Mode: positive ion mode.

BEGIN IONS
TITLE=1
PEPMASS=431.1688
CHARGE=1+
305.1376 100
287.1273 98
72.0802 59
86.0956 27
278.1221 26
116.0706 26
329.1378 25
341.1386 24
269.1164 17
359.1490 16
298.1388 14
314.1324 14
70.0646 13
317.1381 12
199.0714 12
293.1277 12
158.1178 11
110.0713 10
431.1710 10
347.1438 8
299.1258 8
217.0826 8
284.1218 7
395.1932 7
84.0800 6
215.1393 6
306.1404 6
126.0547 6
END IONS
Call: Ion formula probably C22H24N4NaO4+. Another ion of the same compound would help confirm this. (p = 0.73). RT = 1.0 min.
Annotated peaks: m/z 70.0646 C4H8N+; m/z 72.0802 C4H10N+; m/z 84.0800 C5H10N+; m/z 86.0956 C5H12N+; m/z 110.0713 C5H8N3+; m/z 116.0706 C5H10NO2+; m/z 126.0547 C6H8NO2+; m/z 158.1178 C8H16NO2+; m/z 199.0714 C8H11N2O4+; m/z 215.1393 C10H19N2O3+; m/z 217.0826 C11H14NaO3+; m/z 269.1164 C17H17O3+ (loss of C5H7N4NaO); m/z 293.1277 C18H17N2O2+ (loss of C4H7N2NaO2); m/z 298.1388 C14H19N4NaO2+•; m/z 305.1376 C16H18N4NaO+ (loss of C6H6O3); m/z 329.1378 C18H18N4NaO+ (loss of C4H6O3); m/z 431.1710 precursor

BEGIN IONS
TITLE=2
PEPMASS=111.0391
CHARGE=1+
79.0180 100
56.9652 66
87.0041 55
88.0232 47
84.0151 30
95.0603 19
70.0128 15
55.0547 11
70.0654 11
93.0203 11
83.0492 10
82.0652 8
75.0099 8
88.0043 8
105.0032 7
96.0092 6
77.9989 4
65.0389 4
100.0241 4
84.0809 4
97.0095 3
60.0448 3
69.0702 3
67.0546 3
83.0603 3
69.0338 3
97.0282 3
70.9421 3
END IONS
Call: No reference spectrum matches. No confident formula. RT = 1.0 min

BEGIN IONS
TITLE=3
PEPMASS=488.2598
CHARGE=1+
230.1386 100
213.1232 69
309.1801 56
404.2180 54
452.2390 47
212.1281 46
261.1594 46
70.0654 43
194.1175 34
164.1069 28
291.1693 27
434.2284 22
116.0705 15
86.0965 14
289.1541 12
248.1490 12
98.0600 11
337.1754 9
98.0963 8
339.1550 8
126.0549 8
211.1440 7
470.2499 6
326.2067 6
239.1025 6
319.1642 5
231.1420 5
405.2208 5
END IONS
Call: Likely formula C22H37N3O9 ([M+H]+, ion C22H38N3O9+). (p = 0.84). RT = 1.0 min.
Possible structures for C22H37N3O9 [M+H]+ (probability): 0.09 CC(C)CC(NCC(=O)C(O)C(O)C(O)CO)C(=O)N1CCCC1C(=O)N1CCCC1C(=O)O (in silico); 0.05 CCC(C)C(NCC(=O)C(O)C(O)C(O)CO)C(=O)N1CCCC1C(=O)N1CCCC1C(=O)O (in silico); 0.86 other
Annotated peaks: m/z 70.0654 C4H8N+; m/z 86.0965 C5H12N+; m/z 98.0600 C5H8NO+; m/z 98.0963 C6H12N+; m/z 116.0705 C5H10NO2+; m/z 126.0549 C6H8NO2+; m/z 164.1069 C10H14NO+; m/z 194.1175 C11H16NO2+; m/z 211.1440 C11H19N2O2+; m/z 212.1281 C11H18NO3+; m/z 213.1232 C10H17N2O3+; m/z 230.1386 C11H20NO4+; m/z 239.1025 C11H15N2O4+; m/z 248.1490 C11H22NO5+; m/z 261.1594 C15H21N2O2+; m/z 291.1693 C16H23N2O3+ (loss of C6H15NO6); m/z 309.1801 C16H25N2O4+ (loss of C6H13NO5); m/z 326.2067 C16H28N3O4+ (loss of C6H10O5); m/z 337.1754 C17H25N2O5+ (loss of C5H13NO4); m/z 339.1550 C16H23N2O6+ (loss of C6H15NO3); m/z 404.2180 C21H30N3O5+ (loss of CH8O4); m/z 434.2284 C22H32N3O6+ (loss of 3 H2O); m/z 452.2390 C22H34N3O7+ (loss of 2 H2O); m/z 470.2499 C22H36N3O8+ (loss of H2O)

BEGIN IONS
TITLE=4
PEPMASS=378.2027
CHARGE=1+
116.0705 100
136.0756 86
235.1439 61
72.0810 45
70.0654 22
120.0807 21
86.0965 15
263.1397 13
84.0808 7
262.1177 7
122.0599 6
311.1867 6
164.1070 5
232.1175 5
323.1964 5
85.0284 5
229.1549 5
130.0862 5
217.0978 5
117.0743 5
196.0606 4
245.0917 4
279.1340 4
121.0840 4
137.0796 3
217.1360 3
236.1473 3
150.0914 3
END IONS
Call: Tentatively Tyr-Val-Pro, CC(C)C(NC(=O)C(N)Cc1ccc(O)cc1)C(=O)N1CCCC1C(=O)O or a related isomer (C19H27N3O5, [M+H]+). (p = 0.52). RT = 0.9 min.
Possible structures for C19H27N3O5 [M+H]+ (probability): 0.27 Val-Tyr-Pro, CC(C)C(N)C(=O)NC(Cc1ccc(O)cc1)C(=O)N1CCCC1C(=O)O; 0.20 Tyr-Val-Pro, CC(C)C(NC(=O)C(N)Cc1ccc(O)cc1)C(=O)N1CCCC1C(=O)O; 0.53 other
Annotated peaks: m/z 70.0654 C4H8N+; m/z 72.0810 C4H10N+; m/z 84.0808 C5H10N+; m/z 85.0284 C4H5O2+; m/z 86.0965 C5H12N+; m/z 116.0705 C5H10NO2+; m/z 120.0807 C8H10N+; m/z 122.0599 C7H8NO+; m/z 130.0862 C6H12NO2+; m/z 136.0756 C8H10NO+; m/z 164.1070 C10H14NO+; m/z 196.0606 C9H10NO4+ (loss of C10H18N2O); m/z 217.0978 C12H13N2O2+ (loss of C7H15NO3); m/z 229.1549 C11H21N2O3+ (loss of C8H7NO2); m/z 232.1175 C10H18NO5+ (loss of C9H10N2); m/z 235.1439 C13H19N2O2+ (loss of C6H9NO3); m/z 262.1177 C13H16N3O3+ (loss of C6H12O2); m/z 263.1397 C14H19N2O3+ (loss of C5H9NO2); m/z 311.1867 C17H27O5+ (loss of C2HN3); m/z 323.1964 C17H27N2O4+ (loss of C2HNO)

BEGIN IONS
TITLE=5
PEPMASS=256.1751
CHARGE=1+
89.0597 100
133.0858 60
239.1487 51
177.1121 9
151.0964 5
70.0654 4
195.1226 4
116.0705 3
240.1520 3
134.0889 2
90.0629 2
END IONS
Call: Likely pentaethylene glycol, OCCOCCOCCOCCOCCO or a close isomer (C10H22O6, [M+NH4]+). Class: Organooxygen compounds. (p = 0.75). RT = 0.9 min.
Possible structures for C10H22O6 [M+NH4]+ (probability): 0.46 pentaethylene glycol, OCCOCCOCCOCCOCCO; 0.54 other
Annotated peaks: m/z 89.0597 C4H9O2+ (loss of C6H17NO4); m/z 133.0858 C6H13O3+ (loss of C4H13NO3); m/z 151.0964 C6H15O4+ (loss of C4H11NO2); m/z 177.1121 C8H17O4+ (loss of C2H9NO2); m/z 239.1487 C10H23O6+ (loss of NH3)

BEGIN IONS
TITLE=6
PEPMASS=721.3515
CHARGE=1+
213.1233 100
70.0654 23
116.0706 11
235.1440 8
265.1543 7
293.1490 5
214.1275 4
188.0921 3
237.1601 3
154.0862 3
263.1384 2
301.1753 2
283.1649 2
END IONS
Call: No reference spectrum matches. No confident formula. Small ions: 116.0706 C5H10NO2+, 70.0654 C4H8N+. Possible markers: 70.0654 (proline immonium). RT = 0.9 min

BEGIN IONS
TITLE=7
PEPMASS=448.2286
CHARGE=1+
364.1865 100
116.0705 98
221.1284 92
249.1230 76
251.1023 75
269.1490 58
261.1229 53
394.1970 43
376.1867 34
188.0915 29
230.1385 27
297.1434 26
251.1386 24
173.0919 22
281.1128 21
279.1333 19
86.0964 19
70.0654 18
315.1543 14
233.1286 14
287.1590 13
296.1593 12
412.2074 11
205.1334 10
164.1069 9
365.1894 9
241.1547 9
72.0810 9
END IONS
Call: Likely formula C19H33N3O9 ([M+H]+, ion C19H34N3O9+). (p = 0.76). RT = 0.9 min.
Possible structures for C19H33N3O9 [M+H]+ (probability): 0.12 CC(C)CC(NC(=O)CNCC(=O)C(O)C(O)C(O)CO)C(=O)N1CCCC1C(=O)O (in silico); 0.05 CCC(C)C(NC(=O)CNCC(=O)C(O)C(O)C(O)CO)C(=O)N1CCCC1C(=O)O (in silico); 0.83 other
Annotated peaks: m/z 70.0654 C4H8N+; m/z 72.0810 C4H10N+; m/z 86.0964 C5H12N+; m/z 116.0705 C5H10NO2+; m/z 164.1069 C10H14NO+; m/z 173.0919 C7H13N2O3+; m/z 188.0915 C8H14NO4+; m/z 205.1334 C12H17N2O+; m/z 221.1284 C12H17N2O2+; m/z 230.1385 C11H20NO4+; m/z 233.1286 C13H17N2O2+; m/z 241.1547 C12H21N2O3+; m/z 251.1386 C13H19N2O3+ (loss of C6H15NO6); m/z 269.1490 C13H21N2O4+ (loss of C6H13NO5); m/z 287.1590 C13H23N2O5+ (loss of C6H11NO4); m/z 296.1593 C14H22N3O4+ (loss of C5H12O5); m/z 297.1434 C14H21N2O5+ (loss of C5H13NO4); m/z 315.1543 C14H23N2O6+ (loss of C5H11NO3); m/z 364.1865 C18H26N3O5+ (loss of CH8O4); m/z 376.1867 C19H26N3O5+ (loss of H8O4); m/z 394.1970 C19H28N3O6+ (loss of 3 H2O); m/z 412.2074 C19H30N3O7+ (loss of 2 H2O)

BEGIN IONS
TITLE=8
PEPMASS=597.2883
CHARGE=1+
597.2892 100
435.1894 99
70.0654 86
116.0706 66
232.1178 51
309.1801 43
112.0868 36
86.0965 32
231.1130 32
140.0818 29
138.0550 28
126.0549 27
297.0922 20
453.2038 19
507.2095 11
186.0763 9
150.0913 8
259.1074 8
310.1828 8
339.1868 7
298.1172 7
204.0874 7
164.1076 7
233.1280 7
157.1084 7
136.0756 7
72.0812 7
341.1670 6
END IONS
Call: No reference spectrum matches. No confident formula. Small ions: 164.1076 C10H14NO+, 157.1084 C6H13N4O+, 150.0913 C9H12NO+, 140.0818 C6H10N3O+, 138.0550 C7H8NO2+, 126.0549 C6H8NO2+, 116.0706 C5H10NO2+, 112.0868 C5H10N3+, 86.0965 C5H12N+, 72.0812 C4H10N+, 70.0654 C4H8N+. Possible markers: 86.0965 (leucine or isoleucine immonium), 70.0654 (proline immonium). RT = 0.9 min

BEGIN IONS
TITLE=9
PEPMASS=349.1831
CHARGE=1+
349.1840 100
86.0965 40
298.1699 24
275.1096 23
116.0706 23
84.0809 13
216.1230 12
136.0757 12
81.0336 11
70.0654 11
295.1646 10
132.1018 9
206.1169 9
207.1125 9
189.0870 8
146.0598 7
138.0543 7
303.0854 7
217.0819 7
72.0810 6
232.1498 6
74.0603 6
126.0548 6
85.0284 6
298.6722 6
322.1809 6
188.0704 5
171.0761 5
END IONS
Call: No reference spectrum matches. No confident formula. Small ions: 171.0761 C7H11N2O3+, 136.0757 C8H10NO+, 116.0706 C5H10NO2+, 86.0965 C5H12N+, 85.0284 C4H5O2+, 84.0809 C5H10N+, 81.0336 C5H5O+, 74.0603 C3H8NO+, 72.0810 C4H10N+, 70.0654 C4H8N+. Possible markers: 136.0757 (tyrosine immonium), 86.0965 (leucine or isoleucine immonium), 84.0809 (lysine or pipecolate immonium). RT = 0.9 min

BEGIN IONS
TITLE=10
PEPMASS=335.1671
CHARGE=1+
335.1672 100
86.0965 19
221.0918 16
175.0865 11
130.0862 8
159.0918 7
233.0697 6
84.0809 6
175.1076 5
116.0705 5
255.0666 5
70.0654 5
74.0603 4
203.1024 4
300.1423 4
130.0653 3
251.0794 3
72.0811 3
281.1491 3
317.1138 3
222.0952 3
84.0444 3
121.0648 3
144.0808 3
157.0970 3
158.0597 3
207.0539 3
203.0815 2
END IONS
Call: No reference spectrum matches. No confident formula. Small ions: 130.0653 C9H8N+, 121.0648 C8H9O+, 116.0705 C5H10NO2+, 86.0965 C5H12N+, 84.0809 C5H10N+, 84.0444 C4H6NO+, 74.0603 C3H8NO+, 72.0811 C4H10N+, 70.0654 C4H8N+. Possible markers: 130.0653 (indole methylene), 86.0965 (leucine or isoleucine immonium), 84.0809 (lysine or pipecolate immonium). RT = 1.0 min

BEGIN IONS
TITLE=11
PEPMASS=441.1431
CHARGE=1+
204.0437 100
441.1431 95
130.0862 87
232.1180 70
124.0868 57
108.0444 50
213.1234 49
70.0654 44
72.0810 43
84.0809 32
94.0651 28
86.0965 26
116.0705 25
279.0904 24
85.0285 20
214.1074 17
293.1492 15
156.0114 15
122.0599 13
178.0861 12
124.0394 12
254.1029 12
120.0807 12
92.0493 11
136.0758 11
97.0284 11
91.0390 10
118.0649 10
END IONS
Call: Likely Cc1cc(C)nc(NS(=O)(=O)c2ccc(NC3OC(CO)C(O)C(O)C3O)cc2)n1 (C18H24N4O7S, [M+H]+). (p = 0.71). RT = 0.9 min.
Possible structures for C18H24N4O7S [M+H]+ (probability): 0.71 Cc1cc(C)nc(NS(=O)(=O)c2ccc(NC3OC(CO)C(O)C(O)C3O)cc2)n1; 0.29 other
Annotated peaks: m/z 70.0654 C4H8N+; m/z 72.0810 C4H10N+; m/z 84.0809 C5H10N+; m/z 85.0285 C4H5O2+; m/z 86.0965 C5H12N+; m/z 91.0390 C3H7O3+; m/z 92.0493 C6H6N+; m/z 94.0651 C6H8N+; m/z 97.0284 C5H5O2+; m/z 108.0444 C6H6NO+; m/z 116.0705 C5H10NO2+; m/z 118.0649 C8H8N+; m/z 120.0807 C8H10N+; m/z 122.0599 C7H8NO+; m/z 124.0394 C6H6NO2+; m/z 124.0868 C6H10N3+; m/z 130.0862 C6H12NO2+; m/z 136.0758 C8H10NO+; m/z 156.0114 C6H6NO2S+; m/z 178.0861 C10H12NO2+; m/z 213.1234 C10H17N2O3+; m/z 214.1074 C10H16NO4+; m/z 232.1180 C10H18NO5+; m/z 254.1029 C12H16NO5+ (loss of C6H9N3O2S); m/z 279.0904 C12H15N4O2S+ (loss of C6H10O5); m/z 293.1492 C15H21N2O4+ (loss of C3H4N2O3S); m/z 441.1431 precursor

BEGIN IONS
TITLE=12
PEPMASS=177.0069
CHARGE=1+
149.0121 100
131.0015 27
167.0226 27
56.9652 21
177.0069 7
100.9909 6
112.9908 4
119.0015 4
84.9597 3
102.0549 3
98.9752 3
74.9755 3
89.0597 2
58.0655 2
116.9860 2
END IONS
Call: Reads as calcium adduct ion (CaC4H9O5+). (p = 0.97). RT = 0.9 min

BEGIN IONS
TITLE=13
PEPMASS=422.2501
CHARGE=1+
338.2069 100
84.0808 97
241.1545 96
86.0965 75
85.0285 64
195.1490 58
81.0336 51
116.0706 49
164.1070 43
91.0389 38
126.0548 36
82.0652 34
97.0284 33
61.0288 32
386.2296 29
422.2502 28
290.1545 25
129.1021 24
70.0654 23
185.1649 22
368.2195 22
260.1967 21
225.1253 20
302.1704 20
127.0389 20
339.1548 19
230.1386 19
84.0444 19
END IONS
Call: Likely formula C18H35N3O8 ([M+H]+, ion C18H36N3O8+). (p = 0.88). RT = 0.9 min.
Annotated peaks: m/z 61.0288 C2H5O2+; m/z 70.0654 C4H8N+; m/z 81.0336 C5H5O+; m/z 82.0652 C5H8N+; m/z 84.0444 C4H6NO+; m/z 84.0808 C5H10N+; m/z 85.0285 C4H5O2+; m/z 86.0965 C5H12N+; m/z 91.0389 C3H7O3+; m/z 97.0284 C5H5O2+; m/z 116.0706 C5H10NO2+; m/z 126.0548 C6H8NO2+; m/z 127.0389 C6H7O3+; m/z 129.1021 C6H13N2O+; m/z 164.1070 C10H14NO+; m/z 185.1649 C10H21N2O+; m/z 195.1490 C11H19N2O+; m/z 225.1253 C14H15N3+•; m/z 230.1386 C11H20NO4+ (loss of C7H16N2O4); m/z 241.1545 C12H21N2O3+ (loss of C6H15NO5); m/z 260.1967 C12H26N3O3+ (loss of C6H10O5); m/z 302.1704 C13H24N3O5+ (loss of C5H12O3); m/z 338.2069 C17H28N3O4+ (loss of CH8O4); m/z 368.2195 C18H30N3O5+ (loss of 3 H2O); m/z 386.2296 C18H32N3O6+ (loss of 2 H2O); m/z 422.2502 precursor

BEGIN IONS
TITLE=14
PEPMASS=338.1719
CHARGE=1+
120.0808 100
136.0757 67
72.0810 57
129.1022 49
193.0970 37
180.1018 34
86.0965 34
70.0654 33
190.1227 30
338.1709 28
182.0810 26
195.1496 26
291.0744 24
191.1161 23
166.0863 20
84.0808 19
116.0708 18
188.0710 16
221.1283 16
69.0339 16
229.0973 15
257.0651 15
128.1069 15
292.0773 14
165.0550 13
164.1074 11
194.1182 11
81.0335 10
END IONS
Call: Likely formula C16H23N3O5 ([M+H]+, ion C16H24N3O5+). A better scan would help confirm this. (p = 0.76). RT = 1.0 min.
Annotated peaks: m/z 69.0339 C4H5O+; m/z 70.0654 C4H8N+; m/z 72.0810 C4H10N+; m/z 81.0335 C5H5O+; m/z 84.0808 C5H10N+; m/z 86.0965 C5H12N+; m/z 116.0708 C5H10NO2+; m/z 120.0808 C8H10N+; m/z 128.1069 C7H14NO+; m/z 129.1022 C6H13N2O+; m/z 136.0757 C8H10NO+; m/z 164.1074 C10H14NO+ (loss of C6H10N2O4); m/z 165.0550 C9H9O3+ (loss of C7H15N3O2); m/z 166.0863 C9H12NO2+ (loss of C7H12N2O3); m/z 180.1018 C10H14NO2+ (loss of C6H10N2O3); m/z 182.0810 C9H12NO3+ (loss of C7H12N2O2); m/z 188.0710 C11H10NO2+ (loss of C5H14N2O3); m/z 190.1227 C12H16NO+ (loss of C4H8N2O4); m/z 193.0970 C10H13N2O2+ (loss of C6H11NO3); m/z 194.1182 C11H16NO2+ (loss of C5H8N2O3); m/z 195.1496 C11H19N2O+ (loss of C5H5NO4); m/z 221.1283 C12H17N2O2+ (loss of C4H7NO3); m/z 229.0973 C13H13N2O2+ (loss of C3H11NO3); m/z 338.1709 precursor

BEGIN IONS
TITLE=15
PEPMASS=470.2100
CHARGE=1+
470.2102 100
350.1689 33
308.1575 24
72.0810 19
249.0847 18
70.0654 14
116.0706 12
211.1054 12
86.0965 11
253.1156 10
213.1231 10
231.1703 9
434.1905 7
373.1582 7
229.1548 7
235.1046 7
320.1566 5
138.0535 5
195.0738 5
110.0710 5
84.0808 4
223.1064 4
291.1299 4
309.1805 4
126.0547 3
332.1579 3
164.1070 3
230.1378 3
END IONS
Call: Likely formula C19H33N3O9 ([M+Na]+, ion C19H33N3NaO9+). Another ion of the same compound would help confirm this. (p = 0.78). RT = 1.0 min.
Annotated peaks: m/z 70.0654 C4H8N+; m/z 72.0810 C4H10N+; m/z 84.0808 C5H10N+; m/z 86.0965 C5H12N+; m/z 110.0710 C5H8N3+; m/z 116.0706 C5H10NO2+; m/z 126.0547 C6H8NO2+; m/z 138.0535 C5H9NNaO2+; m/z 164.1070 C10H14NO+; m/z 195.0738 C7H12N2NaO3+; m/z 211.1054 C8H16N2NaO3+; m/z 213.1231 C10H17N2O3+; m/z 223.1064 C9H16N2NaO3+; m/z 229.1548 C11H21N2O3+; m/z 230.1378 C11H20NO4+; m/z 231.1703 C11H23N2O3+; m/z 235.1046 C10H16N2NaO3+; m/z 249.0847 C10H14N2NaO4+; m/z 253.1156 C10H18N2NaO4+; m/z 308.1575 C13H23N3NaO4+ (loss of C6H10O5); m/z 309.1805 C16H25N2O4+ (loss of C3H8NNaO5); m/z 320.1566 C14H23N3NaO4+ (loss of C5H10O5); m/z 332.1579 C15H23N3NaO4+ (loss of C4H10O5); m/z 350.1689 C15H25N3NaO5+ (loss of C4H8O4); m/z 373.1582 C14H26N2NaO8+ (loss of C5H7NO); m/z 470.2102 precursor

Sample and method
Organism: Homo sapiens
Mass spectrometer: Q Exactive
Study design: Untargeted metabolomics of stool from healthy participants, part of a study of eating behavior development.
Extract: ethanol-water (9:1)
Clinical group: healthy
Material: stool
Method: C18 RP-UHPLC, Q Exactive, positive mode
Title: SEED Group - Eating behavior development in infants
